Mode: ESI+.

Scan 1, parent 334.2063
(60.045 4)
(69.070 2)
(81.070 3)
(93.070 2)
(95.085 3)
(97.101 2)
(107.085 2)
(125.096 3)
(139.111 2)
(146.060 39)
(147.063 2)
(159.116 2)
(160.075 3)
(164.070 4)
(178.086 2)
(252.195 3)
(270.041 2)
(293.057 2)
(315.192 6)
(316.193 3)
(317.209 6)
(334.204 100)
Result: Best ion formula, uncertain: C18H30NaO4+. The selected precursor is its M+1 isotope peak. tR 304 s.

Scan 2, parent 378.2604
(67.054 1) "C5H7+"
(69.070 1) "C5H9+"
(70.065 3) "C4H8N+"
(81.070 2) "C6H9+"
(85.028 3) "C4H5O2+"
(87.044 1) "C4H7O2+"
(93.070 1) "C7H9+"
(95.049 2) "C6H7O+"
(95.085 3) "C7H11+"
(105.070 2) "C8H9+"
(107.085 2) "C8H11+"
(109.101 3) "C8H13+"
(119.085 3) "C9H11+"
(121.101 2)
(123.044 2) "C7H7O2+"
(123.080 1) "C8H11O+"
(131.085 1) "C10H11+"
(133.101 2)
(145.101 5) "C11H13+"
(147.117 2) "C11H15+"
(157.101 1) "C12H13+"
(159.116 4) "C12H15+"
(173.132 2) "C13H17+"
(185.132 1) "C14H17+"
(187.148 4) "C14H19+"
(189.163 2) "C14H21+"
(201.163 4) "C15H21+"
(203.143 1) "C14H19O+"
(221.153 1) "C14H21O2+"
(238.141 10) "C11H21NNaO3+"
(252.157 2) "C12H23NNaO3+"
(293.212 2)
(342.210 1)
(359.222 2)
(360.217 3)
(378.261 100) "C20H37NNaO4+ precursor"
Result: Best ion formula, uncertain: C20H37NNaO4+. Another ion of the same compound would help confirm this. tR 305 s.

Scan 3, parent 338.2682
(62.060 100) "C2H8NO+"
(67.054 13) "C5H7+"
(69.070 6) "C5H9+"
(71.085 15) "C5H11+"
(79.054 8) "C6H7+"
(81.070 17) "C6H9+"
(93.070 12) "C7H9+"
(95.085 12) "C7H11+"
(99.080 14) "C6H11O+"
(107.085 11) "C8H11+"
(109.101 10) "C8H13+"
(119.085 6) "C9H11+"
(121.101 7)
(133.101 6)
(135.116 8) "C10H15+"
(149.132 5) "C11H17+"
(150.055 9) "C8H8NO2+"
(151.058 6)
(151.111 7) "C10H15O+"
(161.132 6) "C12H17+"
(196.133 31) "C11H18NO2+"
(198.149 23) "C11H20NO2+"
(212.971 11)
(214.143 47) "C11H20NO3+"
(222.185 18) "C14H24NO+"
(226.951 16)
(238.180 7) "C14H24NO2+"
(240.195 8) "C14H26NO2+"
(240.966 47)
(258.977 7)
(277.216 10) "C18H29O2+"
(281.993 8)
(320.225 6)
(320.258 99) "C20H34NO2+"
(321.266 10)
(338.268 33) "C20H36NO3+ precursor"
Result: Likely the lipid NAE 18:3;O (C20H35NO3, [M+H]+). tR 306 s.

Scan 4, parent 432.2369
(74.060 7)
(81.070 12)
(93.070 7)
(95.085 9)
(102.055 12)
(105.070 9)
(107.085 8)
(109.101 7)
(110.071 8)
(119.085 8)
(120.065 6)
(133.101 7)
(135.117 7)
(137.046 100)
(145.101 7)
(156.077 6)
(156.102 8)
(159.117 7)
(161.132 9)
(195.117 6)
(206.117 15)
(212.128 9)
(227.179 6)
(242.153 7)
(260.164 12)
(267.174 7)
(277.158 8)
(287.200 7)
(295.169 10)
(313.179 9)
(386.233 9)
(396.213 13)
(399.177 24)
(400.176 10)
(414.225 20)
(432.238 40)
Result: Ion formula C24H34NO6+; adduct and structure open. A better scan would help confirm this. tR 306 s.

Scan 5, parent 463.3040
(57.034 19) "C3H5O+"
(67.054 34) "C5H7+"
(79.054 20) "C6H7+"
(81.070 20) "C6H9+"
(85.065 89) "C5H9O+"
(93.070 17) "C7H9+"
(95.049 29) "C6H7O+"
(95.085 25) "C7H11+"
(97.101 25) "C7H13+"
(107.085 23) "C8H11+"
(109.065 18) "C7H9O+"
(109.101 18) "C8H13+"
(113.059 84) "C6H9O2+"
(120.044 74)
(123.080 17) "C8H11O+"
(125.096 40) "C8H13O+"
(135.080 19) "C9H11O+"
(137.096 17) "C9H13O+"
(138.055 39)
(153.040 38)
(153.091 17) "C9H13O2+"
(189.112 20) "C9H17O4+"
(267.174 33)
(285.184 42) "C19H25O2+"
(289.179 18) "C18H25O3+"
(297.220 32) "C21H29O+"
(343.187 17)
(387.252 24) "C24H35O4+"
(391.261 17) "C27H35O2+"
(409.272 37) "C27H37O3+"
(426.271 30)
(427.282 44)
(428.112 21)
(444.282 33)
(445.293 100) "C27H41O5+"
(463.305 80) "C27H43O6+ precursor"
Result: C27H43O6+; most likely C27H42O6 as [M+H]+. No structure assigned. Likely class: Steroids and steroid derivatives. tR 307 s.

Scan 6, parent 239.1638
(67.054 5) "C5H7+"
(69.070 5) "C5H9+"
(71.049 6) "C4H7O+"
(79.054 7) "C6H7+"
(81.070 14) "C6H9+"
(83.085 6) "C6H11+"
(91.054 8) "C7H7+"
(93.070 22) "C7H9+"
(95.049 19) "C6H7O+"
(95.085 9) "C7H11+"
(97.065 12) "C6H9O+"
(105.070 18) "C8H9+"
(107.049 9) "C7H7O+"
(107.085 15) "C8H11+"
(119.085 11) "C9H11+"
(133.065 7)
(133.101 5)
(143.085 7) "C11H11+"
(145.101 4) "C11H13+"
(153.091 9) "C9H13O2+"
(159.116 5) "C12H15+"
(161.132 13) "C12H17+"
(163.111 7) "C11H15O+"
(179.143 15) "C12H19O+"
(181.086 5) "C10H13O3+"
(185.132 14) "C14H17+"
(198.112 100)
(199.115 6)
(203.143 9) "C14H19O+"
(221.153 29) "C14H21O2+"
Result: Best ion formula, uncertain: C14H23O3+. tR 310 s.

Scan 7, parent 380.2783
(67.054 7) "C5H7+"
(70.065 19) "C4H8N+"
(71.085 7) "C5H11+"
(81.070 12) "C6H9+"
(86.060 5) "C4H8NO+"
(91.054 8) "C7H7+"
(93.070 8) "C7H9+"
(95.085 11) "C7H11+"
(99.080 11) "C6H11O+"
(105.070 4) "C8H9+"
(107.085 9) "C8H11+"
(109.101 13) "C8H13+"
(119.085 10) "C9H11+"
(121.101 7)
(132.081 12) "C9H10N+"
(133.101 7)
(135.117 4) "C10H15+"
(139.111 21) "C9H15O+"
(145.101 5) "C11H13+"
(147.117 6) "C11H15+"
(151.111 12) "C10H15O+"
(155.106 11) "C9H15O2+"
(159.117 6) "C12H15+"
(165.127 7) "C11H17O+"
(170.044 5) "C7H8NO4+"
(173.117 13) "C9H17O3+"
(177.127 9) "C12H17O+"
(195.138 5) "C12H19O2+"
(275.200 8) "C18H27O2+"
(277.216 9) "C18H29O2+"
(286.143 6)
(293.211 35) "C18H29O3+"
(311.222 18) "C18H31O4+"
(318.169 4)
(336.179 15)
(380.278 100) "C22H38NO4+ precursor"
Result: Best ion formula, uncertain: C22H38NO4+. tR 310 s.

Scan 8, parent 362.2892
(67.054 40) "C5H7+"
(69.070 9) "C5H9+"
(71.049 100) "C4H7O+"
(71.085 9) "C5H11+"
(81.070 57) "C6H9+"
(83.085 11) "C6H11+"
(93.070 14) "C7H9+"
(95.085 21) "C7H11+"
(97.101 15) "C7H13+"
(99.080 16) "C6H11O+"
(107.085 16) "C8H11+"
(109.101 41) "C8H13+"
(119.085 16) "C9H11+"
(121.101 9)
(123.117 22) "C9H15+"
(125.096 26) "C8H13O+"
(133.101 12)
(135.116 10) "C10H15+"
(145.101 18) "C11H13+"
(147.117 12) "C11H15+"
(149.132 12) "C11H17+"
(151.111 10) "C10H15O+"
(155.106 29) "C9H15O2+"
(155.143 96) "C10H19O+"
(159.116 15) "C12H15+"
(161.132 10) "C12H17+"
(173.117 92) "C9H17O3+"
(187.148 17) "C14H19+"
(189.112 29) "C9H17O4+"
(195.138 12) "C12H19O2+"
(227.164 34)
(277.215 27) "C18H29O2+"
(327.195 9)
(345.204 13)
(346.273 55)
(362.287 21) "C19H40NO5+ precursor"
Result: A weak lead: FA 19:1;O3, C19H36O5, [M+NH4]+. tR 310 s.

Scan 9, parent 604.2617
(138.052 5) "C5H9NNaO2+"
(212.089 28) "C8H15NNaO4+"
(309.141 76) "C13H22N2NaO5+"
(310.145 5)
(357.141 4) "C17H22N2NaO5+"
(457.193 71) "C22H30N2NaO7+"
(458.197 9)
(604.261 100) "C31H39N3NaO8+ precursor"
Result: C31H39N3NaO8+; most likely C31H39N3O8 as [M+Na]+. No structure assigned. tR 311 s.

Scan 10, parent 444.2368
(81.070 9) "C6H9+"
(85.065 14) "C5H9O+"
(95.049 8) "C6H7O+"
(95.085 10) "C7H11+"
(107.085 9) "C8H11+"
(109.065 8) "C7H9O+"
(109.101 7) "C8H13+"
(113.059 10) "C6H9O2+"
(120.044 18) "C7H6NO+"
(121.065 10) "C8H9O+"
(123.080 9) "C8H11O+"
(135.080 26) "C9H11O+"
(138.055 9) "C7H8NO2+"
(159.080 10) "C11H11O+"
(160.075 7) "C10H10NO+"
(178.086 19) "C10H12NO2+"
(190.086 12) "C11H12NO2+"
(202.086 14) "C12H12NO2+"
(219.137 10) "C14H19O2+"
(233.153 7) "C15H21O2+"
(249.147 15) "C15H21O3+"
(267.174 10) "C19H23O+"
(271.169 10) "C18H23O2+"
(289.179 100) "C18H25O3+"
(290.183 11)
(350.174 14) "C22H24NO3+"
(368.185 13) "C22H26NO4+"
(390.206 21) "C25H28NO3+"
(407.256 15)
(408.216 21) "C25H30NO4+"
(409.272 23)
(425.267 27)
(426.226 21) "C25H32NO5+"
(426.273 10)
(427.283 20)
(444.233 17) "C25H34NO6+ precursor"
Result: C25H34NO6+; most likely C25H33NO6 as [M+H]+. No structure assigned. tR 312 s.

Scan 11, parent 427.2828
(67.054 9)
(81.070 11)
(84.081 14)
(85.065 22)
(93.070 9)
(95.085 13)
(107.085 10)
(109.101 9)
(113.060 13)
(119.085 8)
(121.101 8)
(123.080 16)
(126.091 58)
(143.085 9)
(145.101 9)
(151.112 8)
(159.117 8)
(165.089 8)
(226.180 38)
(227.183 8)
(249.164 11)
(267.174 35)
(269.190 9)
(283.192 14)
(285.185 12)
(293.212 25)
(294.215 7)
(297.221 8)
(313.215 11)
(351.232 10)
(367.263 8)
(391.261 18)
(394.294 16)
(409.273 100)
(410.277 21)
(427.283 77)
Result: Losses from the precursor: H2O to 409.273, 2 H2O to 391.261. Fragments with one fitting formula: 159.117 C12H15+, 151.112 C10H15O+, 145.101 C11H13+, 143.085 C11H11+, 126.091 C7H12NO+, 123.080 C8H11O+, 119.085 C9H11+, 113.060 C6H9O2+, 109.101 C8H13+, 107.085 C8H11+, 95.085 C7H11+, 93.070 C7H9+, 85.065 C5H9O+, 84.081 C5H10N+, 81.070 C6H9+, 67.054 C5H7+. tR 312 s.

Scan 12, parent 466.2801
(67.054 9) "C5H7+"
(79.054 5) "C6H7+"
(81.070 9) "C6H9+"
(83.049 4) "C5H7O+"
(93.070 9) "C7H9+"
(95.085 6) "C7H11+"
(107.085 5) "C8H11+"
(120.044 100) "C7H6NO+"
(121.048 5)
(138.055 83) "C7H8NO2+"
(147.117 5) "C11H15+"
(207.137 6) "C13H19O2+"
(220.133 5) "C13H18NO2+"
(275.200 6) "C18H27O2+"
(293.211 6) "C18H29O3+"
(329.172 7)
(448.272 5)
(466.275 4) "C25H40NO7+ precursor"
Result: C25H40NO7+; most likely C25H39NO7 as [M+H]+. No structure assigned. tR 312 s.

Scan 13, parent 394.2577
(67.054 13) "C5H7+"
(69.070 10) "C5H9+"
(81.070 19) "C6H9+"
(86.060 11)
(93.070 16) "C7H9+"
(95.085 20) "C7H11+"
(96.044 10)
(97.065 14) "C6H9O+"
(107.049 12) "C7H7O+"
(107.085 16) "C8H11+"
(109.101 29) "C8H13+"
(119.085 10) "C9H11+"
(121.101 14)
(133.101 10)
(135.044 16) "C8H7O2+"
(135.117 19) "C10H15+"
(147.116 9) "C11H15+"
(149.132 9) "C11H17+"
(151.039 25) "C8H7O3+"
(151.112 11) "C10H15O+"
(165.091 13) "C10H13O2+"
(175.111 10) "C12H15O+"
(195.099 24)
(203.106 15) "C13H15O2+"
(231.101 10)
(291.195 38) "C18H27O3+"
(293.211 10) "C18H29O3+"
(315.193 9)
(323.200 13) "C22H27O2+"
(333.203 29)
(334.206 23)
(335.218 77)
(341.210 100) "C22H29O3+"
(342.213 19)
(375.213 13)
(376.210 23)
Result: Best ion formula, uncertain: C22H36NO5+. tR 313 s.

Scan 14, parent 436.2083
(81.070 4) "C6H9+"
(106.029 5) "C6H4NO+"
(124.039 95) "C6H6NO2+"
(436.208 100) "C24H31NNaO5+ precursor"
Result: Best ion formula, uncertain: C24H31NNaO5+. Another ion of the same compound would help confirm this. tR 313 s.

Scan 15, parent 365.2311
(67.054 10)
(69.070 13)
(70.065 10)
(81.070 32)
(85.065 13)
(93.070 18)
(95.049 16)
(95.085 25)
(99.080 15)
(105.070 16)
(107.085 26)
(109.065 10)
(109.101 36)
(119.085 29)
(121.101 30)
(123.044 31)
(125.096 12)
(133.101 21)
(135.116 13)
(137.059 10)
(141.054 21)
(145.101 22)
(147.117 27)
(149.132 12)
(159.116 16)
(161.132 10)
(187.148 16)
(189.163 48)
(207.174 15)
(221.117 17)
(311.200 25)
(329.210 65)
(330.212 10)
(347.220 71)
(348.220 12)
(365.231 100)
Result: Losses from the precursor: H2O to 347.220, 2 H2O to 329.210, 3 H2O to 311.200. Fragments with one fitting formula: 161.132 C12H17+, 159.116 C12H15+, 149.132 C11H17+, 147.117 C11H15+, 145.101 C11H13+, 141.054 C7H9O3+, 135.116 C10H15+, 125.096 C8H13O+, 123.044 C7H7O2+, 119.085 C9H11+, 109.101 C8H13+, 109.065 C7H9O+, 107.085 C8H11+, 105.070 C8H9+, 99.080 C6H11O+, 95.085 C7H11+, 95.049 C6H7O+, 93.070 C7H9+, 85.065 C5H9O+, 81.070 C6H9+, 70.065 C4H8N+, 69.070 C5H9+, 67.054 C5H7+. tR 314 s.

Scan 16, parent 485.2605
(67.054 1) "C5H7+"
(69.070 2) "C5H9+"
(71.085 1) "C5H11+"
(81.070 3) "C6H9+"
(83.085 1) "C6H11+"
(85.065 1) "C5H9O+"
(86.096 9) "C5H12N+"
(93.070 2) "C7H9+"
(95.085 3) "C7H11+"
(97.065 1) "C6H9O+"
(99.080 2) "C6H11O+"
(107.085 2) "C8H11+"
(109.101 2) "C8H13+"
(119.085 2) "C9H11+"
(121.101 2)
(123.080 2) "C8H11O+"
(123.117 1) "C9H15+"
(125.096 2) "C8H13O+"
(132.102 3) "C6H14NO2+"
(133.101 2)
(151.111 2) "C10H15O+"
(161.095 1) "C11H13O+"
(275.112 3) "C13H18NNaO4+•"
(293.212 5)
(311.200 2) "C21H27O2+"
(330.169 1) "C19H24NO4+"
(344.182 2) "C18H27NNaO4+"
(372.176 2)
(407.257 3)
(439.316 2)
(443.279 2)
(445.293 2)
(450.274 1)
(467.241 3)
(468.279 17)
(485.260 100) "C25H38N2NaO6+ precursor"
Result: Best ion formula, uncertain: C25H38N2NaO6+. Another ion of the same compound would help confirm this. tR 315 s.

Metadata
Species: Alternaria
Mass spectrometer: Q Exactive
This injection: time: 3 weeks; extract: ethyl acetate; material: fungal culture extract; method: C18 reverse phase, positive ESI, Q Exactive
Title: Chemical and Genetic Fungal Diversity
Accession: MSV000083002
